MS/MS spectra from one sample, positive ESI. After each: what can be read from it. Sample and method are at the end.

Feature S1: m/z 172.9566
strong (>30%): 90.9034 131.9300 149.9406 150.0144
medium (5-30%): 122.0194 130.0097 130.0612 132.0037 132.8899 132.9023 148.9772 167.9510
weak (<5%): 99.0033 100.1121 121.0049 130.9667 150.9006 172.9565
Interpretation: Likely iron adduct ion: FeC4H6N2Cl+. (p = 0.97). It comes off at 212 s.

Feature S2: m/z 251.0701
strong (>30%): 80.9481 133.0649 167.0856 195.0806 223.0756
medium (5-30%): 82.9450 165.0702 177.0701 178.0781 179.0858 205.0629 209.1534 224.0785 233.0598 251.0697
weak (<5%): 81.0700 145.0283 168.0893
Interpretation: Likely formula C16H10O3 ([M+H]+, ion C16H11O3+). (p = 0.74). It comes off at 262 s.
Peak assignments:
145.0283 C9H5O2+
165.0702 C13H9+ (C3H2O3 lost)
167.0856 C13H11+ (C3O3 lost)
177.0701 C14H9+ (C2H2O3 lost)
178.0781 C14H10+•
179.0858 C14H11+ (C2O3 lost)
195.0806 C14H11O+ (C2O2 lost)
223.0756 C15H11O2+ (CO lost)
233.0598 C16H9O2+ (H2O lost)
251.0697 C16H11O3+ precursor
Structure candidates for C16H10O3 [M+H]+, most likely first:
O=Cc1ccccc1-c1cc2ccccc2oc1=O (in silico), p=0.14
2,3-Diphenylmaleic anhydride, O=C1OC(=O)C(c2ccccc2)=C1c1ccccc1, p=0.07
2-oxo-3-phenylchromene-4-carbaldehyde, O=Cc1c(-c2ccccc2)c(=O)oc2ccccc12, p=0.06
1-oxo-4-phenylisochromene-3-carbaldehyde, O=Cc1oc(=O)c2ccccc2c1-c1ccccc1, p=0.04
2-(2-oxochromen-4-yl)benzaldehyde, O=Cc1ccccc1-c1cc(=O)oc2ccccc12, p=0.04
something else, p=0.65

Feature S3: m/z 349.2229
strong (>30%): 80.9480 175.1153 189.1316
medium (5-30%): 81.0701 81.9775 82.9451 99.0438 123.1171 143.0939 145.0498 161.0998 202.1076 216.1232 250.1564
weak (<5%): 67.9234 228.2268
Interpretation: Best ion formula, uncertain: C18H37O2S2+. Another ion of the same compound would help confirm this. (p = 0.89). It comes off at 168 s.
Peak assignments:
81.0701 C6H9+
99.0438 C5H7O2+
123.1171 C9H15+
161.0998 C8H17OS+
175.1153 C9H19OS+
189.1316 C10H21OS+

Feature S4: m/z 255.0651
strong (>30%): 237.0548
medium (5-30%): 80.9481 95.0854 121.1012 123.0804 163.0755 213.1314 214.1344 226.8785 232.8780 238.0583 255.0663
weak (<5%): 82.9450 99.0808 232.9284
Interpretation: Precursor loses H2O to 237.0548. Ranked ion formulas (unconfirmed): C15H11O4+ (46% of fragment height). The first would be C15H10O4 as [M+H]+. It comes off at 186 s.

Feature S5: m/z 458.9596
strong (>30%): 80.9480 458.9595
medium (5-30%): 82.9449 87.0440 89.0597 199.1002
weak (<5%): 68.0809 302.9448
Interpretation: Fragments with one fitting formula: 89.0597 C4H9O2+, 87.0440 C4H7O2+. Commonly read as 89.0597 (polyethylene glycol unit), though other structures fit. It comes off at 195 s.

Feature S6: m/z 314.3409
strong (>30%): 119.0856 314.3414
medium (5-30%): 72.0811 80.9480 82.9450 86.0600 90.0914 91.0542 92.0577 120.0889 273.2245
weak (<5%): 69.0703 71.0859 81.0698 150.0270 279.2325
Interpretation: Fragments with one fitting formula: 91.0542 C7H7+, 90.0914 C4H12NO+, 86.0600 C4H8NO+, 72.0811 C4H10N+. It comes off at 283 s.

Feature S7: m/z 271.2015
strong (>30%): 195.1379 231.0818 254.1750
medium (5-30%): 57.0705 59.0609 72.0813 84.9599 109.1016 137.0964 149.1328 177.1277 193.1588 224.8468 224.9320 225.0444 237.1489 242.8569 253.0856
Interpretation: Likely formula C14H26N2O3 ([M+H]+, ion C14H27N2O3+). A better scan would help confirm this. (p = 0.85). It comes off at 177 s.
Peak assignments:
57.0705 C4H9+
59.0609 C2H7N2+
72.0813 C4H10N+
109.1016 C8H13+
137.0964 C9H13O+
149.1328 C11H17+
177.1277 C12H17O+ (C2H10N2O2 lost)
193.1588 C13H21O+ (CH6N2O2 lost)
195.1379 C12H19O2+ (C2H8N2O lost)
254.1750 C14H24NO3+ (NH3 lost)

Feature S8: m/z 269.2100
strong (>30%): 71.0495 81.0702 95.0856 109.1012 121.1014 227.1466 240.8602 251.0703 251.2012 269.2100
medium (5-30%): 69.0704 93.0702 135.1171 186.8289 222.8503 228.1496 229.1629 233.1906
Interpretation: Best ion formula, uncertain: C16H29O3+. (p = 0.77). It comes off at 205 s.
Peak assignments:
69.0704 C5H9+
71.0495 C4H7O+
81.0702 C6H9+
93.0702 C7H9+
95.0856 C7H11+
109.1012 C8H13+
121.1014 C9H13+
135.1171 C10H15+
233.1906 C16H25O+ (2 H2O lost)
251.2012 C16H27O2+ (H2O lost)
269.2100 C16H29O3+ precursor

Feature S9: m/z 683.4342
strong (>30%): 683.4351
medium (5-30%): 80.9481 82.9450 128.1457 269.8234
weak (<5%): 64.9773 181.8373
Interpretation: Ion formula C35H64NaO11+; adduct and structure open. Another ion of the same compound would help confirm this. It comes off at 284 s.

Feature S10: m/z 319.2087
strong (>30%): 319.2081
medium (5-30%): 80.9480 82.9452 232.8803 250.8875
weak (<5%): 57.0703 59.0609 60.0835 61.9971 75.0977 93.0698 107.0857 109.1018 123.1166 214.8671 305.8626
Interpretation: Fragments with one fitting formula: 123.1166 C9H15+, 109.1018 C8H13+, 107.0857 C8H11+, 93.0698 C7H9+, 59.0609 C2H7N2+, 57.0703 C4H9+. It comes off at 274 s.

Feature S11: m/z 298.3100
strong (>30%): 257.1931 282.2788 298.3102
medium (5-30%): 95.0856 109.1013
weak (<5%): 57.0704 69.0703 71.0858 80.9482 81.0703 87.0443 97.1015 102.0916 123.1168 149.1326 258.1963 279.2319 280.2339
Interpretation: Likely formula C19H39NO ([M+H]+, ion C19H40NO+). (p = 0.73). It comes off at 258 s.
Peak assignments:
57.0704 C4H9+
69.0703 C5H9+
71.0858 C5H11+
81.0703 C6H9+
95.0856 C7H11+
97.1015 C7H13+
102.0916 C5H12NO+
109.1013 C8H13+
123.1168 C9H15+
149.1326 C11H17+
282.2788 C18H36NO+ (CH4 lost)
298.3102 C19H40NO+ precursor

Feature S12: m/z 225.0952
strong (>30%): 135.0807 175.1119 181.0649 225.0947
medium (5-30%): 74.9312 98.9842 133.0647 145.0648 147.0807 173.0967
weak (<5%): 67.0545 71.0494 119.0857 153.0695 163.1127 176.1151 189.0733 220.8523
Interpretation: Likely formula C12H16O2S ([M+H]+, ion C12H17O2S+). A better scan would help confirm this. (p = 0.82). It comes off at 159 s.
Peak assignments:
133.0647 C9H9O+ (C3H8OS lost)
135.0807 C9H11O+ (C3H6OS lost)
145.0648 C10H9O+ (C2H8OS lost)
147.0807 C10H11O+ (C2H6OS lost)
153.0695 C12H9+ (H8O2S lost)
173.0967 C12H13O+ (H4OS lost)
175.1119 C12H15O+ (H2OS lost)
189.0733 C12H13S+ (2 H2O lost)
225.0947 C12H17O2S+ precursor

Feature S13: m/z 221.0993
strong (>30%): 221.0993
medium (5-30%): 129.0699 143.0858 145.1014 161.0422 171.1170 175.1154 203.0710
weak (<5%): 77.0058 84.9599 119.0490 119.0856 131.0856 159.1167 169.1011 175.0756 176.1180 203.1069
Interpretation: Ion formula C13H17OS+; adduct and structure open. A better scan would help confirm this. (p = 0.93). It comes off at 169 s.
Peak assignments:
77.0058 C2H5OS+
119.0490 C8H7O+
119.0856 C9H11+
129.0699 C10H9+ (C3H8OS lost)
131.0856 C10H11+ (C3H6OS lost)
143.0858 C11H11+ (C2H6OS lost)
145.1014 C11H13+ (C2H4OS lost)
159.1167 C12H15+ (CH2OS lost)
161.0422 C10H9S+ (C3H8O lost)
169.1011 C13H13+ (H4OS lost)
171.1170 C13H15+ (H2OS lost)
221.0993 C13H17OS+ precursor

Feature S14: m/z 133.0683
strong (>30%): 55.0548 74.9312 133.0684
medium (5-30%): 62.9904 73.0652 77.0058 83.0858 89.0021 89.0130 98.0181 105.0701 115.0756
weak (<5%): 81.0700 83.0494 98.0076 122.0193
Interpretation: Best ion formula, uncertain: C6H13OS+. (p = 0.70). It comes off at 166 s.
Peak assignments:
55.0548 C4H7+ (C2H6OS lost)
62.9904 CH3OS+ (C5H10 lost)
73.0652 C4H9O+ (C2H4S lost)
77.0058 C2H5OS+ (C4H8 lost)
81.0700 C6H9+ (H4OS lost)
83.0858 C6H11+ (H2OS lost)
133.0684 C6H13OS+ precursor
Structure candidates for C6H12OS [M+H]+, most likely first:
1-sulfinylhexane, CCCCCC=S=O, p=0.16
3-methyl-1-sulfinylpentane, CCC(C)CC=S=O, p=0.04
something else, p=0.80

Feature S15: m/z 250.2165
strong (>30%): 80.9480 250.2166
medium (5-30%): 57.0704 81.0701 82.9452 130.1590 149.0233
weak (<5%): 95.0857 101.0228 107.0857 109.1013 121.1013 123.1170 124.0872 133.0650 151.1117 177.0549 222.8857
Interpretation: Fragments with one fitting formula: 130.1590 C8H20N+, 95.0857 C7H11+, 81.0701 C6H9+, 57.0704 C4H9+. It comes off at 250 s.

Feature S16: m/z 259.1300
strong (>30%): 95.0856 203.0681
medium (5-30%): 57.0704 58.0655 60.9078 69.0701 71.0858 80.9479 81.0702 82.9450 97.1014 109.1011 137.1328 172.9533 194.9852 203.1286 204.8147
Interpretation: Precursor loses C4H8 to 203.0681. Ranked ion formulas (unconfirmed): C12H23N2S2+ (65% of fragment height). The first would be C12H22N2S2 as [M+H]+. Assuming C12H23N2S2+: peaks explained: 203.0681 C8H15N2S2+, 137.1328 C10H17+, 109.1011 C8H13+, 97.1014 C7H13+, 95.0856 C7H11+, 81.0702 C6H9+, 71.0858 C5H11+, 69.0701 C5H9+, 58.0655 C3H8N+, 57.0704 C4H9+. It comes off at 243 s.

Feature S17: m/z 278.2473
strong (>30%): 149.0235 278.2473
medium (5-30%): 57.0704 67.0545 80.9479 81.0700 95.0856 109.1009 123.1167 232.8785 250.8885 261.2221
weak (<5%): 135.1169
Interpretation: Best ion formula, uncertain: C18H32NO+. It comes off at 285 s.

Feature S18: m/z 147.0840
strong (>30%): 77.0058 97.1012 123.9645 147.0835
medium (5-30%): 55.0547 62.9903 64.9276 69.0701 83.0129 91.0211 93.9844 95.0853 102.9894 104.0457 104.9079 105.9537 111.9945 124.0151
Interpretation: Likely formula C7H14OS ([M+H]+, ion C7H15OS+). It comes off at 256 s.

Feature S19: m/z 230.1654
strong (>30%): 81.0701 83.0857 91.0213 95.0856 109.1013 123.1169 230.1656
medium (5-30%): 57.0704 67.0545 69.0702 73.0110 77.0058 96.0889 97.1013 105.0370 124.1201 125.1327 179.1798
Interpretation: Likely formula C13H24OS ([M+H]+, ion C13H25OS+). What was isolated is the M+1 isotope of that ion. (p = 0.76). It comes off at 204 s.

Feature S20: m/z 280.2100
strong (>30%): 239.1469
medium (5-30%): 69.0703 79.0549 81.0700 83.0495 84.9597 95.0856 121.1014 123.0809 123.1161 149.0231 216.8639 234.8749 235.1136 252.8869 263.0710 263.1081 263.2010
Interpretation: Fragments with one fitting formula: 121.1014 C9H13+, 95.0856 C7H11+, 81.0700 C6H9+, 79.0549 C6H7+, 69.0703 C5H9+. It comes off at 204 s.

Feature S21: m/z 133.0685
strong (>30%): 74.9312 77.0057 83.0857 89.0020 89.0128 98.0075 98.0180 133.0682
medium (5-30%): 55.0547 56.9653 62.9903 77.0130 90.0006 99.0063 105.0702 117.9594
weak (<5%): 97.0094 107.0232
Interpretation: Likely formula C6H12OS ([M+H]+, ion C6H13OS+). It comes off at 249 s.

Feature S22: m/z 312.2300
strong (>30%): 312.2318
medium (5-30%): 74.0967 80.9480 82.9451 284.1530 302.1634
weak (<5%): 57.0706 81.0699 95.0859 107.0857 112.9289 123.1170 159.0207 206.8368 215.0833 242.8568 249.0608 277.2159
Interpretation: Fragments with one fitting formula: 123.1170 C9H15+, 107.0857 C8H11+, 95.0859 C7H11+, 81.0699 C6H9+, 74.0967 C4H12N+, 57.0706 C4H9+. It comes off at 199 s.

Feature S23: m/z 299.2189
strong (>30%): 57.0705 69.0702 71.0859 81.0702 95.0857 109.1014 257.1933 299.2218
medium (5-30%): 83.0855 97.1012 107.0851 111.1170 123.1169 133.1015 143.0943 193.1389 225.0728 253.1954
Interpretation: Likely formula C15H32O4 ([M+Na]+, ion C15H32NaO4+). Another ion of the same compound would help confirm this. (p = 0.79). It comes off at 247 s.
Peak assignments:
57.0705 C4H9+
69.0702 C5H9+
71.0859 C5H11+
81.0702 C6H9+
83.0855 C6H11+
95.0857 C7H11+
97.1012 C7H13+
107.0851 C8H11+
109.1014 C8H13+
111.1170 C8H15+
123.1169 C9H15+
133.1015 C10H13+
299.2218 C15H32NaO4+ precursor

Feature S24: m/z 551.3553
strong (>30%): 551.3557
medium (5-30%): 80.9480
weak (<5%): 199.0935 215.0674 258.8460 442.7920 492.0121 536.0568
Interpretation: Ion formula C29H52NaO8+; adduct and structure open. A better scan would help confirm this. It comes off at 286 s.

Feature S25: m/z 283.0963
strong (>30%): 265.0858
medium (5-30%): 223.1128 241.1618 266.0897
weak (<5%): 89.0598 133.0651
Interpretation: Likely formula C17H14O4 ([M+H]+, ion C17H15O4+). (p = 0.90). It comes off at 220 s.
Peak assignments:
133.0651 C9H9O+
265.0858 C17H13O3+ (H2O lost)

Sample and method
Source given for the study: environmental samples
Acquired on: Q Exactive
Preparation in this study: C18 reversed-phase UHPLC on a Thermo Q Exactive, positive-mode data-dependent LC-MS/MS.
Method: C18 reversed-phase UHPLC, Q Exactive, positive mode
Data set: EMP 500 Metabolomics
